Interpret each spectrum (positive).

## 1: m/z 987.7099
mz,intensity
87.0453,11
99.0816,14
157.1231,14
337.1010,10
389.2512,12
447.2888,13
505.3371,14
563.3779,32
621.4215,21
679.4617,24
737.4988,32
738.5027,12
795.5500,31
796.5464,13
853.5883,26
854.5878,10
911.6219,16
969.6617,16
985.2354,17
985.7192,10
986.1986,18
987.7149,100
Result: Low-mass fragments fit 157.1231 C9H17O2+. It comes off at 10.0 min.

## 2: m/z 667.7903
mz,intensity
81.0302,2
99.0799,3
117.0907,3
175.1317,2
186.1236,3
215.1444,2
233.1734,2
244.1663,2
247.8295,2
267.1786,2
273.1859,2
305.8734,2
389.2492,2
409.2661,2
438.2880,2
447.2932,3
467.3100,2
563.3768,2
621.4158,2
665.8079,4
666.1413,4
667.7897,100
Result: Likely inorganic or metal-containing ion. This scan alone may not settle the call. (p = 0.78). It comes off at 10.0 min.

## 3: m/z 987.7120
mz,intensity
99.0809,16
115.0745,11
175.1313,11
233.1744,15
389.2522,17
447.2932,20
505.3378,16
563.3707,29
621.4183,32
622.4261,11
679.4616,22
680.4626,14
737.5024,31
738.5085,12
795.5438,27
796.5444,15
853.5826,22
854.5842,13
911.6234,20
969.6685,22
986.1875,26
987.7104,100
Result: Low-mass fragments fit 99.0809 C6H11O+. It comes off at 10.0 min.

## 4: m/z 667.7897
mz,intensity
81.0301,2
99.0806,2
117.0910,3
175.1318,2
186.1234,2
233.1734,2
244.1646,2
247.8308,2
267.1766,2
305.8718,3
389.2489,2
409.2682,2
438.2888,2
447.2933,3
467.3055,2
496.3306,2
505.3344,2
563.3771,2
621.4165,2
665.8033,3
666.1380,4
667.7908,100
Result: Likely inorganic or metal-containing ion. This scan alone may not settle the call. (p = 0.78). It comes off at 10.0 min.

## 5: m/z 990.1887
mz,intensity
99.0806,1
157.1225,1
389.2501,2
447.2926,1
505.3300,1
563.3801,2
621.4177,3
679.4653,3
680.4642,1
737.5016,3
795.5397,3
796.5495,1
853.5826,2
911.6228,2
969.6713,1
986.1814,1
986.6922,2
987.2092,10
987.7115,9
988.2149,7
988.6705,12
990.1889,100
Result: Low-mass fragments fit 157.1225 C9H17O2+, 99.0806 C6H11O+. It comes off at 10.0 min.

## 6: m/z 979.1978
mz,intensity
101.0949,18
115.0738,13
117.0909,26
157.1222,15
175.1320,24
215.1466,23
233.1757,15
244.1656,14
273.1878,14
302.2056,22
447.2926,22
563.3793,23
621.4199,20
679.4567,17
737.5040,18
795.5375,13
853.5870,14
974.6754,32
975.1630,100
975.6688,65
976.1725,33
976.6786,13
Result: Unknown. It comes off at 10.0 min.

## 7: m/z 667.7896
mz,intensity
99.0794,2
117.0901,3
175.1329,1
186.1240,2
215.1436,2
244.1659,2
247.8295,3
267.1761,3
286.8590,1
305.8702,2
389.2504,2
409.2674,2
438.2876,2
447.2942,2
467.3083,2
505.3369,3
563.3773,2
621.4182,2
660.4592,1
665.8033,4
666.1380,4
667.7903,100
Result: Likely inorganic or metal-containing ion. This scan alone may not settle the call. (p = 0.78). It comes off at 10.0 min.

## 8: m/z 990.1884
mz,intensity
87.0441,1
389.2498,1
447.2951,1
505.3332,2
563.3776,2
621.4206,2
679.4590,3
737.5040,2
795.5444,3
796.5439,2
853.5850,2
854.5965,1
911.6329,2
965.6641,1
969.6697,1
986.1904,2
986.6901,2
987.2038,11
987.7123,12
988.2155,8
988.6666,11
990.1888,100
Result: Low-mass fragments fit 87.0441 C4H7O2+. It comes off at 10.0 min.

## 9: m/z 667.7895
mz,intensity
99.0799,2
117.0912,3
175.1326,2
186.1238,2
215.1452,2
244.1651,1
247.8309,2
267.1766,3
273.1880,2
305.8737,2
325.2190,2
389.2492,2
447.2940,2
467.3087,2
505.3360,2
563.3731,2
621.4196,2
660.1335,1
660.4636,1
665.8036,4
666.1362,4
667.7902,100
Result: Likely inorganic or metal-containing ion. This scan alone may not settle the call. (p = 0.78). It comes off at 10.0 min.

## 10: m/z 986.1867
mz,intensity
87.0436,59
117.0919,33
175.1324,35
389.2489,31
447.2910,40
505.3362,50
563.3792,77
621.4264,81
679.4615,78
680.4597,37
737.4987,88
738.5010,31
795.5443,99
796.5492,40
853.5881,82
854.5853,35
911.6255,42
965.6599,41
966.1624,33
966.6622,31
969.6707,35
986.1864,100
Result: Low-mass fragments fit 87.0436 C4H7O2+. It comes off at 10.0 min.

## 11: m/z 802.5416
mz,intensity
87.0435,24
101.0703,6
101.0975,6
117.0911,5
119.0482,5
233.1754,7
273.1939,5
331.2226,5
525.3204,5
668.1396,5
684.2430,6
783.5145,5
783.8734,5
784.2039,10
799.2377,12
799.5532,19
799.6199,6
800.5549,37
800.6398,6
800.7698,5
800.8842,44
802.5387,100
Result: Low-mass fragments fit 117.0911 C6H13O2+, 101.0703 C4H9N2O+, 87.0435 C4H7O2+. It comes off at 10.1 min.

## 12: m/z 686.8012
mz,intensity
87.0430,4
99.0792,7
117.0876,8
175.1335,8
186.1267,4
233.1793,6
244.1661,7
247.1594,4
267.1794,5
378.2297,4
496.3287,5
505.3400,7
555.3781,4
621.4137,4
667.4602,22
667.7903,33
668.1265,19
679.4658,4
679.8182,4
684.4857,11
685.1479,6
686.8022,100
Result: Low-mass fragments fit 87.0430 C4H7O2+. It comes off at 10.1 min.

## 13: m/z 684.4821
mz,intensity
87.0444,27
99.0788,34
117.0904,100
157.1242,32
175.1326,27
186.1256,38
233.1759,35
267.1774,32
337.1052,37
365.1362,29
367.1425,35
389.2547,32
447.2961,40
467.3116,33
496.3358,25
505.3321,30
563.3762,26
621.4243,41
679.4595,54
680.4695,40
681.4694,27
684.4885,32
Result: Low-mass fragments fit 87.0444 C4H7O2+. It comes off at 10.2 min.

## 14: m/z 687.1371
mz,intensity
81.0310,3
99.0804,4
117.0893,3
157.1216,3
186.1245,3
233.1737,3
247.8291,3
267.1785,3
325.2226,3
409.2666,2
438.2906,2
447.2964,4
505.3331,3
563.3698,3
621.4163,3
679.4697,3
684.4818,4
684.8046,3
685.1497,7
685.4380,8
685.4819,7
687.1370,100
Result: Not annotated. It comes off at 10.2 min.

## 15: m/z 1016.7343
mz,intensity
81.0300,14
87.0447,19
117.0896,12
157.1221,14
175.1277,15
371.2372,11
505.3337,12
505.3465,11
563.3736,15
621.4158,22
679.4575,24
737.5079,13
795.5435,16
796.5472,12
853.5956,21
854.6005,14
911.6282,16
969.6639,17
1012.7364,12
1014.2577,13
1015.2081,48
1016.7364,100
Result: Low-mass fragments fit 87.0447 C4H7O2+. It comes off at 10.2 min.

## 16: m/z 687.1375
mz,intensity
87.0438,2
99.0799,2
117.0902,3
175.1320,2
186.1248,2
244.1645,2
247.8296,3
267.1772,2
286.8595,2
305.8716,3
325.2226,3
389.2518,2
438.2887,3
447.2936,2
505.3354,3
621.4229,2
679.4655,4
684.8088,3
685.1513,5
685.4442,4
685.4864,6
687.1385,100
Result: Low-mass fragments fit 87.0438 C4H7O2+. It comes off at 10.2 min.

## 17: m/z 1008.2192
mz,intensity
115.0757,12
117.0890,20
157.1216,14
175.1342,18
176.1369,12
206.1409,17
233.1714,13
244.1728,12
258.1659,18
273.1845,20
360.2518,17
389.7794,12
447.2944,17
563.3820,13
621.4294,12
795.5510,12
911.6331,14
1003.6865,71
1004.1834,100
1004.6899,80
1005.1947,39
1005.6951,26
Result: Low-mass fragments fit 115.0757 C6H11O2+. It comes off at 10.2 min.

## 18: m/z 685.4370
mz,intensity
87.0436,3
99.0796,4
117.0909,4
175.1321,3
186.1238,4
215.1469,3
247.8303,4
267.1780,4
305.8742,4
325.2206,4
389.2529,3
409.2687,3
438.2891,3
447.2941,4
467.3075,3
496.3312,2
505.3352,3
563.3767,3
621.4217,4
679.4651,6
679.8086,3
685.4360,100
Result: Tentative composition C42H63NaO4P+. Another ion of the same compound would help confirm this. It comes off at 10.3 min.

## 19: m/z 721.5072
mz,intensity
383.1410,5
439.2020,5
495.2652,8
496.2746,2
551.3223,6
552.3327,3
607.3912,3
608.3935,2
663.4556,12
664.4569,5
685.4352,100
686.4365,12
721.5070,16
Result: Tentative composition C44H70N2O4P+. Another ion of the same compound would help confirm this. Much of the strong signal is not assigned to this ion. It comes off at 10.3 min.

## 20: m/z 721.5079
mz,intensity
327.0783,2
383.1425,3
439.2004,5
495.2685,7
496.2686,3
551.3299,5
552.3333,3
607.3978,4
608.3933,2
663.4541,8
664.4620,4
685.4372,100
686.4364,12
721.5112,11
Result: Tentative composition C44H70N2O4P+. Another ion of the same compound would help confirm this. Much of the strong signal is not assigned to this ion. It comes off at 10.3 min.

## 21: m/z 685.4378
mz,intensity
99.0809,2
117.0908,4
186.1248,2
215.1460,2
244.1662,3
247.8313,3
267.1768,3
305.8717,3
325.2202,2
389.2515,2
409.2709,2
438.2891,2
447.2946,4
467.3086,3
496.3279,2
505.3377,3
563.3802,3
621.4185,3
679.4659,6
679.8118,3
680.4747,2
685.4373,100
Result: Tentative composition C42H63NaO4P+. Another ion of the same compound would help confirm this. It comes off at 10.3 min.

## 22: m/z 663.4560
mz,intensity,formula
117.0897,9,
186.1319,8,
247.8299,8,
251.0463,14,C12H12O4P+
309.2820,7,
325.2024,7,
327.0767,26,C18H16O4P+
328.0786,7,
363.1728,7,
365.1336,9,
383.1404,40,C22H24O4P+
439.2059,61,
440.2108,14,
495.2667,90,C30H40O4P+
496.2728,45,
551.3257,58,C34H48O4P+
552.3304,22,
607.3798,27,
608.3900,11,
621.4304,8,
661.4485,7,
663.4561,100,C42H64O4P+ precursor
Result: Likely Tris(2,4-di-tert-butylphenyl)phosphate, CC(C)(C)c1ccc(OP(=O)(Oc2ccc(C(C)(C)C)cc2C(C)(C)C)Oc2ccc(C(C)(C)C)cc2C(C)(C)C)c(C(C)(C)C)c1 (C42H63O4P, [M+H]+). Likely class: Organic phosphoric acids and derivatives. (p = 0.80). It comes off at 10.3 min.
Possible structures for C42H63O4P [M+H]+ (probability): Tris(2,4-di-tert-butylphenyl)phosphate, CC(C)(C)c1ccc(OP(=O)(Oc2ccc(C(C)(C)C)cc2C(C)(C)C)Oc2ccc(C(C)(C)C)cc2C(C)(C)C)c(C(C)(C)C)c1, p=0.80; other, p=0.20

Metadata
Organism or sample type: Homo sapiens
Instrument: maXis
Preparation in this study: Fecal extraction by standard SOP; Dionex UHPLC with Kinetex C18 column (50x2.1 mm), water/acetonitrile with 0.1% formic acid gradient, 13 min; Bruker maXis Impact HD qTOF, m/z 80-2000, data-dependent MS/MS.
Sample: material: feces
Data set: Danone fermentation study
